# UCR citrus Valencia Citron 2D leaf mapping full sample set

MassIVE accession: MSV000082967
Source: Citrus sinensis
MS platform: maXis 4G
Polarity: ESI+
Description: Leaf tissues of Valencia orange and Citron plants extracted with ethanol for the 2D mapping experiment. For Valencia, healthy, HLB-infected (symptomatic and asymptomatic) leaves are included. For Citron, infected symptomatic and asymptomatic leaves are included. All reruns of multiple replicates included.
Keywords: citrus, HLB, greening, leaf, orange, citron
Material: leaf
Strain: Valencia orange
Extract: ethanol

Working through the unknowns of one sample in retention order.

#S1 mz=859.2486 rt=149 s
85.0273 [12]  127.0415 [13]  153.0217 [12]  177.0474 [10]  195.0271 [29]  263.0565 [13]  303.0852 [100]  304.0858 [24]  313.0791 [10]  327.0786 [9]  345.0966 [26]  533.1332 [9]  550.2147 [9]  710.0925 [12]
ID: Ion formula probably C37H47O23+. A better scan would help confirm this. Confidence 0.81.
Peaks:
- 85.0273 C4H5O2+
- 195.0271 C9H7O5+
- 263.0565 C13H11O6+
- 303.0852 C16H15O6+
- 345.0966 C18H17O7+
- 533.1332 C18H29O18+

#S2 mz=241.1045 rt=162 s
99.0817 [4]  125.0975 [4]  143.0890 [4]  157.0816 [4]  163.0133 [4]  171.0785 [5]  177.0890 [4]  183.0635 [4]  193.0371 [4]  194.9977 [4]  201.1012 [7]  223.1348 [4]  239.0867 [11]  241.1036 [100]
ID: Ion formula probably C10H18NaO5+. Another ion of the same compound would help confirm this.

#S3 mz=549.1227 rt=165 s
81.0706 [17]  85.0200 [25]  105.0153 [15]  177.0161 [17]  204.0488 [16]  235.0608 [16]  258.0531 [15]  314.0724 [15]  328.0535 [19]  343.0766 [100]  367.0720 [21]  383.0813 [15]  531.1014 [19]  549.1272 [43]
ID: Composition C25H25O14+; not identified further. A better scan would help confirm this.

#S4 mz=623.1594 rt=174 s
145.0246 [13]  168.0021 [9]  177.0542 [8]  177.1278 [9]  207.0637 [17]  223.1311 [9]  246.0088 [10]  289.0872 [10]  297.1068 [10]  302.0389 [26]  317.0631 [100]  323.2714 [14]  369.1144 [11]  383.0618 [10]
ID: Ion formula probably C28H31O16+. Confidence 0.79.
Peaks:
- 177.0542 C10H9O3+
- 177.1278 C12H17O+
- 207.0637 C11H11O4+
- 223.1311 C13H19O3+
- 289.0872 C19H13O3+
- 317.0631 C16H13O7+
- 369.1144 C17H21O9+
- 383.0618 C16H15O11+

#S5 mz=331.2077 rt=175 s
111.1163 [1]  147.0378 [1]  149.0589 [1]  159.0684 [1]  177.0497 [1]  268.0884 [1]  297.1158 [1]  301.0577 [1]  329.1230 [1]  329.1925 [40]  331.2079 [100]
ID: Composition C15H32NaO6+; not identified further. Another ion of the same compound would help confirm this.

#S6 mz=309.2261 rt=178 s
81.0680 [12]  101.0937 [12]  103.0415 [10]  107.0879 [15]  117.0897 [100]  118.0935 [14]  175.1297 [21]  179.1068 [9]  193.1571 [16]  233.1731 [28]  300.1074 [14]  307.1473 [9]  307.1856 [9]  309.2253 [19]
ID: Tentatively PPG (5), CC(O)COC(C)COC(C)COC(C)COC(C)CO (C15H32O6, [M+H]+). Confidence 0.52.
Ranked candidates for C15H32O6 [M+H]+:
- PPG (5), CC(O)COC(C)COC(C)COC(C)COC(C)CO (0.52)
- other (0.48)
Peaks:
- 117.0897 C6H13O2+ loss of C9H20O4
- 193.1571 C13H21O+ loss of C2H12O5
- 233.1731 C12H25O4+ loss of C3H8O2
- 309.2253 C15H33O6+ precursor

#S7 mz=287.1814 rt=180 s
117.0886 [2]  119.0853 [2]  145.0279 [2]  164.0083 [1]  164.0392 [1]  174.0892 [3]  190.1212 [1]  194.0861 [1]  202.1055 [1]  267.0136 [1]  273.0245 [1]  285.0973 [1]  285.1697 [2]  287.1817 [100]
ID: Ion formula probably C13H28NaO5+. Another ion of the same compound would help confirm this.

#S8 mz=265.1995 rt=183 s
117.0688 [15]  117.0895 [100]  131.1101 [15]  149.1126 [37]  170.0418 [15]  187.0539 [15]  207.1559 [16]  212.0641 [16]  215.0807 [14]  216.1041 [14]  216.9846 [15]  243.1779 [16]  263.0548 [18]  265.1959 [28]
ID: Composition C13H29O5+; not identified further. A better scan would help confirm this. Some main peaks are unassigned, so the spectrum may be mixed.

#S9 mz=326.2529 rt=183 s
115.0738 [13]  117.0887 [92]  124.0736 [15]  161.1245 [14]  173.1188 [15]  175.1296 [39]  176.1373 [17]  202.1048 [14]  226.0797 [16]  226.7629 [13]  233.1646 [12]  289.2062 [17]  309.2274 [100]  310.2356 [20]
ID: [M+NH4]+ of C15H32O6; a weak lead is PPG (5), CC(O)COC(C)COC(C)COC(C)COC(C)CO or something close to it. Some main peaks are unassigned, so the spectrum may be mixed.

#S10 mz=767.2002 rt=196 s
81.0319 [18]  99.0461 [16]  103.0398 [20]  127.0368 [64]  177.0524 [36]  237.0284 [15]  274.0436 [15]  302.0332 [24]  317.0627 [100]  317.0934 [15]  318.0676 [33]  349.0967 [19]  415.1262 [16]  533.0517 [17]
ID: Ion C34H39O20+, likely [M+H]+ of C34H38O20; structure open. A better scan would help confirm this. Confidence 0.81.
Ranked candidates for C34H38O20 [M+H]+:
- COc1cc(-c2oc3cc(O)cc(O)c3c(=O)c2OC2OC(COC(=O)CC(C)(O)CC(=O)O)C(O)C(O)C2OC2OC(C)C(=O)C(O)C2O)ccc1O (in silico) (0.10)
- other (0.90)
Peaks:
- 81.0319 C5H5O+
- 103.0398 C4H7O3+
- 317.0627 C16H13O7+
- 317.0934 C24H13O+
- 349.0967 C10H21O13+
- 533.0517 C23H17O15+

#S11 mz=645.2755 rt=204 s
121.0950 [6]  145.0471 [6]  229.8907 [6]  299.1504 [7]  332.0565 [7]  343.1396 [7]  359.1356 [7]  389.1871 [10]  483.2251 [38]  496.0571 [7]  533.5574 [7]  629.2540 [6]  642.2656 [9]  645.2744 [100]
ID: Mass differences fit C6H10O5 to 483.2251.

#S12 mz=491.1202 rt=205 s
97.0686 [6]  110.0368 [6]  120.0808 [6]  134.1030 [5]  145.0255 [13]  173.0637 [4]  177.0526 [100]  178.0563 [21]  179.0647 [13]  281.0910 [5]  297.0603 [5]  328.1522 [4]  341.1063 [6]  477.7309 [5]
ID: Ion formula probably C23H23O12+. Some main peaks are unassigned, so the spectrum may be mixed.

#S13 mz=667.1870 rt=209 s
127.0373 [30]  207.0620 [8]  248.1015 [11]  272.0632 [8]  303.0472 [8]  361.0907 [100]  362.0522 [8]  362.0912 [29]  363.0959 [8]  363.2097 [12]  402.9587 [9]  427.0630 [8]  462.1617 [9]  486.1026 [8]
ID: Ion formula probably C30H35O17+. Confidence 0.85.
Peaks:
- 127.0373 C6H7O3+
- 303.0472 C15H11O7+
- 361.0907 C18H17O8+
- 427.0630 C21H15O10+

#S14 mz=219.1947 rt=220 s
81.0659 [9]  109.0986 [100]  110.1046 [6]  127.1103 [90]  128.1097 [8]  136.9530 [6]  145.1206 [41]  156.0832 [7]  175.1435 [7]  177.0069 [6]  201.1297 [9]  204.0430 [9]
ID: Ion formula probably C12H27O3+. The call may need more than this one scan. Some main peaks are unassigned, so the spectrum may be mixed.

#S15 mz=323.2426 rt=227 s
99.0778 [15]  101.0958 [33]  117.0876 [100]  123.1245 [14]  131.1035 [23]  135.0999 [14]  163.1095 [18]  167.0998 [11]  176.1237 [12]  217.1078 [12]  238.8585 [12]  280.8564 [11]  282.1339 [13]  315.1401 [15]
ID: Ion formula probably C16H35O6+. Another ion of the same compound would help confirm this. Some main peaks are unassigned, so the spectrum may be mixed.

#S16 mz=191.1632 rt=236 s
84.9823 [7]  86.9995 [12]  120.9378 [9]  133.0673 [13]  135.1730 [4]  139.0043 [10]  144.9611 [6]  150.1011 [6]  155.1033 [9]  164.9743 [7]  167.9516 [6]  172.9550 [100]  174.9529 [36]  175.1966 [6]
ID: Composition C10H23O3+; not identified further. A better scan would help confirm this. Some main peaks are unassigned, so the spectrum may be mixed.

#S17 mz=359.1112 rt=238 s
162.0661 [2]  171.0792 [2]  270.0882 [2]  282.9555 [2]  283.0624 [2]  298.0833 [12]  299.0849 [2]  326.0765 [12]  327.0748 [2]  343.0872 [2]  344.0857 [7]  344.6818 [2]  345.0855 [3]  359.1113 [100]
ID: Ion C19H19O7+, likely [M+H]+ of C19H18O7; structure open. Confidence 0.83.
Ranked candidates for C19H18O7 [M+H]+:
- COc1ccc(-c2oc3cc(OC)c(OC)c(O)c3c(=O)c2C)cc1O (0.08)
- 8-Hydroxy-5,7,3',4'-tetramethoxy-4-phenylcoumarin, COc1ccc(-c2cc(=O)oc3c(O)c(OC)cc(OC)c23)cc1OC (0.05)
- 3-hydroxy-5,6,7-trimethoxy-2-(3-methoxyphenyl)chromen-4-one, COc1cccc(-c2oc3cc(OC)c(OC)c(OC)c3c(=O)c2O)c1 (0.04)
- other (0.83)
Peaks:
- 171.0792 C12H11O+ loss of C7H8O6
- 359.1113 C19H19O7+ precursor

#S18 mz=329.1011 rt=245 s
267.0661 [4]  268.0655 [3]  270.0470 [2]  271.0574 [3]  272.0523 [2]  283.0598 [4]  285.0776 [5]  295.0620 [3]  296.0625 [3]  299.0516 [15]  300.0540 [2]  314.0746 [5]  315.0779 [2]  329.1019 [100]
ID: Ion C18H17O6+, likely [M+H]+ of C18H16O6; structure open.

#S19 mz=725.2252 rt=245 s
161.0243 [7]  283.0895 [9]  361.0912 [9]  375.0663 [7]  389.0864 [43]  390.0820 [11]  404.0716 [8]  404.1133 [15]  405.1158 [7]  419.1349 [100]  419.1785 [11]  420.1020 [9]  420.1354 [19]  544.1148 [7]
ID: Ion formula probably C33H41O18+. Confidence 0.61.
Ranked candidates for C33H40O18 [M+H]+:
- Natsudaidain 3-(4-O-3-hydroxy-3-methylglutaroylglucoside), COc1ccc(-c2oc3c(OC)c(OC)c(OC)c(OC)c3c(=O)c2OC2OC(CO)C(OC(=O)CC(C)(O)CC(=O)O)C(O)C2O)cc1OC (0.14)
- COc1ccc(-c2oc3c(OC)c(OC)c(OC)c(OC)c3c(=O)c2OC2OC(COC(=O)CC(C)(O)CC(=O)O)C(O)C(O)C2O)cc1OC (0.04)
- other (0.82)
Peaks:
- 361.0912 C18H17O8+
- 389.0864 C19H17O9+

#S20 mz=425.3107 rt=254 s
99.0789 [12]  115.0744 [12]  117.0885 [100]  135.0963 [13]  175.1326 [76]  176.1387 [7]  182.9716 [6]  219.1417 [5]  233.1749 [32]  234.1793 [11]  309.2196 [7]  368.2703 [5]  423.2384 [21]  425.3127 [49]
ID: Composition C21H45O8+; not identified further. A better scan would help confirm this.

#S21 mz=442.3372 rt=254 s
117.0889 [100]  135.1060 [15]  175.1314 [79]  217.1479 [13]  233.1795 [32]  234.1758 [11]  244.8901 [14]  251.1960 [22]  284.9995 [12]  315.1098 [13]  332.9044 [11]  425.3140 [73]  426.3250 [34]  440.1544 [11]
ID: Ion formula probably C21H48NO8+.

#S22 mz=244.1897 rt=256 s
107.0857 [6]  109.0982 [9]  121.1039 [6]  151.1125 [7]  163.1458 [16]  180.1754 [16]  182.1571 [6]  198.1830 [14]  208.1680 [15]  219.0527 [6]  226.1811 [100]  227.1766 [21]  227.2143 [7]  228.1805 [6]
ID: Likely N-Undecanoylglycine, CCCCCCCCCCC(=O)NCC(=O)O or a close isomer (C13H25NO3, [M+H]+). Confidence 0.82.
Ranked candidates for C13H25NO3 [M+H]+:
- N-Undecanoylglycine, CCCCCCCCCCC(=O)NCC(=O)O (0.82)
- other (0.18)
Peaks:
- 107.0857 C8H11+ loss of C5H15NO3
- 151.1125 C10H15O+ loss of C3H11NO2
- 180.1754 C12H22N+ loss of CH2O2 + H2O
- 198.1830 C12H24NO+ loss of CH2O2
- 208.1680 C13H22NO+ loss of 2 H2O
- 226.1811 C13H24NO2+ loss of H2O

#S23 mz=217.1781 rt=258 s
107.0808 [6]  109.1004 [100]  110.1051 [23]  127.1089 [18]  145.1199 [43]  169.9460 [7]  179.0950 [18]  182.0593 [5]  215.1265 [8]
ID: Composition C12H25O3+; not identified further. A better scan would help confirm this.

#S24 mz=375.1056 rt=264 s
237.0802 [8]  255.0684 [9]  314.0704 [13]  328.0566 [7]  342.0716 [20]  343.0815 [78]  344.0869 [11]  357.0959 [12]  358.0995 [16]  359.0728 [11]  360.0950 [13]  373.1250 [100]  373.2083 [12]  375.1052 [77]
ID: Composition C19H19O8+; not identified further. A better scan would help confirm this.

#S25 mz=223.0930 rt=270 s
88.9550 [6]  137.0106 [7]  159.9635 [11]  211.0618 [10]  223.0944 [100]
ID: Composition C10H16NaO4+; not identified further. Another ion of the same compound would help confirm this.

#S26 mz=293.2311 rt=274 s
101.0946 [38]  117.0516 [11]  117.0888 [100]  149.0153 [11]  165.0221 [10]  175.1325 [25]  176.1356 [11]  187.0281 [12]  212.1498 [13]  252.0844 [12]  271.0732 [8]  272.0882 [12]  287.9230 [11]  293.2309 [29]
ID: Composition C15H33O5+; not identified further. A better scan would help confirm this. Some main peaks are unassigned, so the spectrum may be mixed.

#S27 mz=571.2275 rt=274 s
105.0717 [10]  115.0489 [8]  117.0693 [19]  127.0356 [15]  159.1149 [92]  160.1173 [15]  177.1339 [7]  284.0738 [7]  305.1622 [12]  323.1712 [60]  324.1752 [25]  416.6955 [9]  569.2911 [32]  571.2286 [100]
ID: Small ions: 117.0693 C9H9+, 115.0489 C4H7N2O2+.

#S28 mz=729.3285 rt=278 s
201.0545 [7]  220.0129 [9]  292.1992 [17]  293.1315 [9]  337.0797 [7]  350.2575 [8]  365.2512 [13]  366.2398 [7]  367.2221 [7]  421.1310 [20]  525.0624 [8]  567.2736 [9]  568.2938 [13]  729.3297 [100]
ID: Ion formula probably C33H54NaO16+. Another ion of the same compound would help confirm this. Confidence 0.77.
Peaks:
- 201.0545 C12H9O3+
- 365.2512 C18H37O7+
- 367.2221 C22H32NaO3+
- 567.2736 C27H44NaO11+ loss of C6H10O5
- 729.3297 C33H54NaO16+ precursor

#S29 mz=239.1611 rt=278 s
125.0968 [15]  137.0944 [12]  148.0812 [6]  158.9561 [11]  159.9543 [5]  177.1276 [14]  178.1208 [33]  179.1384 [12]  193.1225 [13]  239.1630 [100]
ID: Mass differences fit C2H4O2 to 179.1384.
